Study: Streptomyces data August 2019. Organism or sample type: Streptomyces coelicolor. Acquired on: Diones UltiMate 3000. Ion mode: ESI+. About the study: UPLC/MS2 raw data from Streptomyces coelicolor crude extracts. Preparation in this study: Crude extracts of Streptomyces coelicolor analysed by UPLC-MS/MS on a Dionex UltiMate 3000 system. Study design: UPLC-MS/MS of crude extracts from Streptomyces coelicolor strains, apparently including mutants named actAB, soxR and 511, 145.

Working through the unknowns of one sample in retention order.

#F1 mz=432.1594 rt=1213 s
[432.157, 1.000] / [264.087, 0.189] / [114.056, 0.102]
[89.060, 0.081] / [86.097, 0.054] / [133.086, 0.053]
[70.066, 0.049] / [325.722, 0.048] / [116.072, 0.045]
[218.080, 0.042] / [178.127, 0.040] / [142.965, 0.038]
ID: Fragments with one fitting formula: 116.072 C5H10NO2+, 114.056 C5H8NO2+, 89.060 C4H9O2+, 86.097 C5H12N+, 70.066 C4H8N+. Possible markers: 89.060 (polyethylene glycol unit), 86.097 (leucine or isoleucine immonium), 70.066 (proline immonium).

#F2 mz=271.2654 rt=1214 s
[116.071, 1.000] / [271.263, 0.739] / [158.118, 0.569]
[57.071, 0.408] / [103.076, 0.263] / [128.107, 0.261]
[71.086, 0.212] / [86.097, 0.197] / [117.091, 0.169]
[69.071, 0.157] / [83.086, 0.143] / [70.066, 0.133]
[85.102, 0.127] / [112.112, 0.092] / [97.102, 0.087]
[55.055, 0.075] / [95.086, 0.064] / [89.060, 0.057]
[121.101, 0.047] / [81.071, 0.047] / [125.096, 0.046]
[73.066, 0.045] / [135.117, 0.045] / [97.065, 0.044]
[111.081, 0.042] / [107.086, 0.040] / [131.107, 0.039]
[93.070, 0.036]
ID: Fragments with one fitting formula: 97.102 C7H13+, 89.060 C4H9O2+, 85.102 C6H13+, 83.086 C6H11+, 71.086 C5H11+, 70.066 C4H8N+, 69.071 C5H9+, 57.071 C4H9+, 55.055 C4H7+.

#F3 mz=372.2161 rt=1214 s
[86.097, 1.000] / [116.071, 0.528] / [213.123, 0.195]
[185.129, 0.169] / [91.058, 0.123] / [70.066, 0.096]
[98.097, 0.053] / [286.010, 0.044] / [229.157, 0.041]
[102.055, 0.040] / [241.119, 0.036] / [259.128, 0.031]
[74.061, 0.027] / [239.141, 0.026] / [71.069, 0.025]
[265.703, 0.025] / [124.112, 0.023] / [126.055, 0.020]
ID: Fragments with one fitting formula: 116.071 C5H10NO2+, 98.097 C6H12N+, 86.097 C5H12N+, 70.066 C4H8N+. Possible markers: 86.097 (leucine or isoleucine immonium).

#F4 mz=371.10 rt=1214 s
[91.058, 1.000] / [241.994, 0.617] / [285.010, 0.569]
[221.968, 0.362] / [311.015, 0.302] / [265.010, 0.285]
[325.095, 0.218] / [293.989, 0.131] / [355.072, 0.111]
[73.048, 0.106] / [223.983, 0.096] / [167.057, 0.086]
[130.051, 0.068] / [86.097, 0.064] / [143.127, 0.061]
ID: Fragments with one fitting formula: 130.051 C5H8NO3+, 86.097 C5H12N+.

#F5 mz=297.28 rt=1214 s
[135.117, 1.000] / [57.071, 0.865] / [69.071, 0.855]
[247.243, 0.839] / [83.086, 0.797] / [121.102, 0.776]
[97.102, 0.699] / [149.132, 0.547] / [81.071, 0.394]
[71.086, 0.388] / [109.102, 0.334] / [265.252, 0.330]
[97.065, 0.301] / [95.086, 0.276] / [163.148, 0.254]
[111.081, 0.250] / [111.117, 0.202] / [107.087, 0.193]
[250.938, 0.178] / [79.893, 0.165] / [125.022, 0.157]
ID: Fragments with one fitting formula: 111.117 C8H15+, 109.102 C8H13+, 97.102 C7H13+, 95.086 C7H11+, 83.086 C6H11+, 81.071 C6H9+, 71.086 C5H11+, 69.071 C5H9+, 57.071 C4H9+. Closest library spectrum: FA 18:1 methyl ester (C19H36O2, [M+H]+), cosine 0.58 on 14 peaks; too weak to name it.

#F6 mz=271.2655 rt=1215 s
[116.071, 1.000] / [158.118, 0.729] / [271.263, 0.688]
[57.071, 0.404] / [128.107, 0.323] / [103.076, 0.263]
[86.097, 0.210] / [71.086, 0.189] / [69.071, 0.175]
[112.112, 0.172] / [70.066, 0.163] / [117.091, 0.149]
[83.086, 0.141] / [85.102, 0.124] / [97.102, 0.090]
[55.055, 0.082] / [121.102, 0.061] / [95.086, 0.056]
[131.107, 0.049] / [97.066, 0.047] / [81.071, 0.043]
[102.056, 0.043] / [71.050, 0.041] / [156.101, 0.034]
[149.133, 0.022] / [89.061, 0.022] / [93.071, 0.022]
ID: Fragments with one fitting formula: 97.102 C7H13+, 85.102 C6H13+, 83.086 C6H11+, 71.086 C5H11+, 70.066 C4H8N+, 69.071 C5H9+, 57.071 C4H9+, 55.055 C4H7+. Possible markers: 70.066 (proline immonium).

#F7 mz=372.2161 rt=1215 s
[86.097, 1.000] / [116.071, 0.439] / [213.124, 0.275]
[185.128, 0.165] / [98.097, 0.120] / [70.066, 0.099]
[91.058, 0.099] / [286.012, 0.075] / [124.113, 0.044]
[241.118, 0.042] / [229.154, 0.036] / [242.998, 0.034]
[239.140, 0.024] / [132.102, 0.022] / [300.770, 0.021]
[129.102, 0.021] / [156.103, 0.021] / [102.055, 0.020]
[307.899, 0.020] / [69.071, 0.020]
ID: Fragments with one fitting formula: 116.071 C5H10NO2+, 98.097 C6H12N+, 86.097 C5H12N+, 70.066 C4H8N+. Possible markers: 86.097 (leucine or isoleucine immonium).

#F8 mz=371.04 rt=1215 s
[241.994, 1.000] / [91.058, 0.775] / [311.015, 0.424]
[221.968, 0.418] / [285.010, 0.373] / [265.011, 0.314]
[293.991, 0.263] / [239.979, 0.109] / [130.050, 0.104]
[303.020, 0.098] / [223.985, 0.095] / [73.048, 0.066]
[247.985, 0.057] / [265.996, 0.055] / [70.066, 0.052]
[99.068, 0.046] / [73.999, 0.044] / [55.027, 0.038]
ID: Fragments with one fitting formula: 130.050 C5H8NO3+, 70.066 C4H8N+.

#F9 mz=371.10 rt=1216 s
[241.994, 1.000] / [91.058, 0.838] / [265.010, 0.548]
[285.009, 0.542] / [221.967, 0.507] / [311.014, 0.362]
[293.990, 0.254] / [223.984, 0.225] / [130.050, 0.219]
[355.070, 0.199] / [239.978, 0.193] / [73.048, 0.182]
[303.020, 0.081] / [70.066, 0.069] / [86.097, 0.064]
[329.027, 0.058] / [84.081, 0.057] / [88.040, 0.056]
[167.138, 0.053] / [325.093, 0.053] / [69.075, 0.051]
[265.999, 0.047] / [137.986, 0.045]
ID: Fragments with one fitting formula: 130.050 C5H8NO3+, 88.040 C3H6NO2+, 86.097 C5H12N+, 84.081 C5H10N+, 70.066 C4H8N+. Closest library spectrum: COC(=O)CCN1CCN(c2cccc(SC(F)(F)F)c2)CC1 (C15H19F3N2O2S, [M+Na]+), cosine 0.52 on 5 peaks; too weak to name it.

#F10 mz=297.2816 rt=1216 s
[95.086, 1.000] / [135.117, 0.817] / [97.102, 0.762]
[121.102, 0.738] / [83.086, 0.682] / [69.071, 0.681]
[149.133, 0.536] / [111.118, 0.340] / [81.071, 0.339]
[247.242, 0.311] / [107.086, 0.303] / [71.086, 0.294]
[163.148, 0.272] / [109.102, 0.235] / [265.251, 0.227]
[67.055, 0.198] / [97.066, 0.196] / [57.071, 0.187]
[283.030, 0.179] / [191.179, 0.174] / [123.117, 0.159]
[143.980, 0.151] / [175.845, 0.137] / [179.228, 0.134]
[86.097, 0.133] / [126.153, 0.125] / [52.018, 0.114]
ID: Fragments with one fitting formula: 123.117 C9H15+, 111.118 C8H15+, 109.102 C8H13+, 97.102 C7H13+, 95.086 C7H11+, 86.097 C5H12N+, 83.086 C6H11+, 81.071 C6H9+, 71.086 C5H11+, 69.071 C5H9+, 67.055 C5H7+, 57.071 C4H9+, 52.018 C3H2N+.

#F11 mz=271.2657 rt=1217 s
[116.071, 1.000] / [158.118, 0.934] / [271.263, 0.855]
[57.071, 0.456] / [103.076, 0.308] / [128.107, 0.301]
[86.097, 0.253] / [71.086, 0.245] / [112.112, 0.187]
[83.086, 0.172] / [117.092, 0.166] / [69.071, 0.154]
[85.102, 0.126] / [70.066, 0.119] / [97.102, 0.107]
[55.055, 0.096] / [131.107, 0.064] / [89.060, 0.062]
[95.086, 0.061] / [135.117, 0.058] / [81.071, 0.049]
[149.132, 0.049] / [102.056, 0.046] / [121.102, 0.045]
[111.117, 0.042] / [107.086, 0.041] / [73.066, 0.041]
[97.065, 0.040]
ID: Fragments with one fitting formula: 97.102 C7H13+, 89.060 C4H9O2+, 85.102 C6H13+, 83.086 C6H11+, 71.086 C5H11+, 70.066 C4H8N+, 69.071 C5H9+, 57.071 C4H9+, 55.055 C4H7+.

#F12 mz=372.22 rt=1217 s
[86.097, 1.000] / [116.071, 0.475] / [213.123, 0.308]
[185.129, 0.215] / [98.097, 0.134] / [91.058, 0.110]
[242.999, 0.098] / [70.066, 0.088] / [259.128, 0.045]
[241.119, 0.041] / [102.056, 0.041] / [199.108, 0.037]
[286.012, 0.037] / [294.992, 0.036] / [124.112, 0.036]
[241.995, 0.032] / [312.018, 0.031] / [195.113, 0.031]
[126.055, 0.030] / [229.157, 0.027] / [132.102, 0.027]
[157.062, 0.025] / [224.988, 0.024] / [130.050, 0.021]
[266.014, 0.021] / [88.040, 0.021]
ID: Fragments with one fitting formula: 116.071 C5H10NO2+, 98.097 C6H12N+, 86.097 C5H12N+, 70.066 C4H8N+. Possible markers: 86.097 (leucine or isoleucine immonium).

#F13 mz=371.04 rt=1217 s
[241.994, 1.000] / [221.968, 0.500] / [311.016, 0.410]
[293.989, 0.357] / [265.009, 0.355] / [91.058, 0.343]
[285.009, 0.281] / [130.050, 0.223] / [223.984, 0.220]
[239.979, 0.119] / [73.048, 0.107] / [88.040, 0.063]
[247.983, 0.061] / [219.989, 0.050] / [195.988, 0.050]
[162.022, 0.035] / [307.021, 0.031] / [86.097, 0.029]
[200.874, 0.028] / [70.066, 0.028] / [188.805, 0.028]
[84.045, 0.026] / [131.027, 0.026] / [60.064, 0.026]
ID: Fragments with one fitting formula: 88.040 C3H6NO2+.

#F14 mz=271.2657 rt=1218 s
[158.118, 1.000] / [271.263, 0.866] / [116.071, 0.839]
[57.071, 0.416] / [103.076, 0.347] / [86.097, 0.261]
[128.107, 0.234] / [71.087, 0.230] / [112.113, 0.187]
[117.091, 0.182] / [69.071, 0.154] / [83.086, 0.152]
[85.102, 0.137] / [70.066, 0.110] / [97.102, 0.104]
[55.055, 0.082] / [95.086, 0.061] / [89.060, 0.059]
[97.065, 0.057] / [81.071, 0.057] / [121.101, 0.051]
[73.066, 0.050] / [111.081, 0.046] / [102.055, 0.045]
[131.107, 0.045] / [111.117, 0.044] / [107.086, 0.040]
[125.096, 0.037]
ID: Fragments with one fitting formula: 97.102 C7H13+, 89.060 C4H9O2+, 85.102 C6H13+, 83.086 C6H11+, 71.087 C5H11+, 70.066 C4H8N+, 69.071 C5H9+, 57.071 C4H9+, 55.055 C4H7+.

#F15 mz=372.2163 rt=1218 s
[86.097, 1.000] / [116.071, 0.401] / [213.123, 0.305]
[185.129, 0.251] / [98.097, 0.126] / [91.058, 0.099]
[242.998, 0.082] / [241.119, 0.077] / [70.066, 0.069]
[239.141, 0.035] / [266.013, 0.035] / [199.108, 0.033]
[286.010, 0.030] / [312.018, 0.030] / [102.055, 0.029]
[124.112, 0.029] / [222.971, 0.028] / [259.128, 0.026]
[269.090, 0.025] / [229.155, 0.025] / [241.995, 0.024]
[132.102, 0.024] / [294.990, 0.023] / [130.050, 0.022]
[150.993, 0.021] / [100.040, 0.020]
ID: Fragments with one fitting formula: 116.071 C5H10NO2+, 98.097 C6H12N+, 86.097 C5H12N+, 70.066 C4H8N+. Possible markers: 86.097 (leucine or isoleucine immonium).

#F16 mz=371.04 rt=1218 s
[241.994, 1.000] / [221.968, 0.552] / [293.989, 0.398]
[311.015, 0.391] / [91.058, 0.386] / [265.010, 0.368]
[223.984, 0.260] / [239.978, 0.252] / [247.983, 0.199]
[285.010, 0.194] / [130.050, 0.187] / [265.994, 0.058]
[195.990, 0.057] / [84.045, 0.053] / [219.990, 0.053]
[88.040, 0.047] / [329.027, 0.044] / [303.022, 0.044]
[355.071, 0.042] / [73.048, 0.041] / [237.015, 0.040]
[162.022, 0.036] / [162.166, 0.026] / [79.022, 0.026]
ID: Fragments with one fitting formula: 130.050 C5H8NO3+, 84.045 C4H6NO+.

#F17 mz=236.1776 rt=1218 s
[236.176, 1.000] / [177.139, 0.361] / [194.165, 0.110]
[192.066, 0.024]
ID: No annotation.

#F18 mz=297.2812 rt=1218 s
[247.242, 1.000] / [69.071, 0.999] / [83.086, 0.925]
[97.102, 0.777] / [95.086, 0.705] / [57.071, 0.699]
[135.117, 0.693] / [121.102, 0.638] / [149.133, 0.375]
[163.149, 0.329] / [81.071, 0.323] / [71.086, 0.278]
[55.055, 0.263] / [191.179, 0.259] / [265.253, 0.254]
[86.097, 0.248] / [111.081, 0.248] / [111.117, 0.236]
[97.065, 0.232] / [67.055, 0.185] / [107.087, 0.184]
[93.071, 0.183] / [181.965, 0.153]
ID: Fragments with one fitting formula: 111.117 C8H15+, 97.102 C7H13+, 95.086 C7H11+, 93.071 C7H9+, 86.097 C5H12N+, 83.086 C6H11+, 81.071 C6H9+, 71.086 C5H11+, 69.071 C5H9+, 67.055 C5H7+, 57.071 C4H9+, 55.055 C4H7+. Possible markers: 86.097 (leucine or isoleucine immonium).

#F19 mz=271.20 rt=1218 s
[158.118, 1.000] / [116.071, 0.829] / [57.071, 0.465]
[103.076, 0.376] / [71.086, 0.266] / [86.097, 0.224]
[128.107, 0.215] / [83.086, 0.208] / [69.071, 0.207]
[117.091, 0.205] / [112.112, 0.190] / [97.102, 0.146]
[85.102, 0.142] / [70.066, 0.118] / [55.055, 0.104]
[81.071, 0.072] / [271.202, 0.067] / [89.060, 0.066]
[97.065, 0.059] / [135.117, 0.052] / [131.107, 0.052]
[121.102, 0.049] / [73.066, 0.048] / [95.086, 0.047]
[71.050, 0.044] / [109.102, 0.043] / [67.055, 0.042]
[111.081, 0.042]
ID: Fragments with one fitting formula: 116.071 C5H10NO2+, 112.112 C7H14N+, 97.102 C7H13+, 89.060 C4H9O2+, 86.097 C5H12N+, 85.102 C6H13+, 83.086 C6H11+, 81.071 C6H9+, 71.086 C5H11+, 70.066 C4H8N+, 69.071 C5H9+, 57.071 C4H9+, 55.055 C4H7+. Possible markers: 86.097 (leucine or isoleucine immonium).
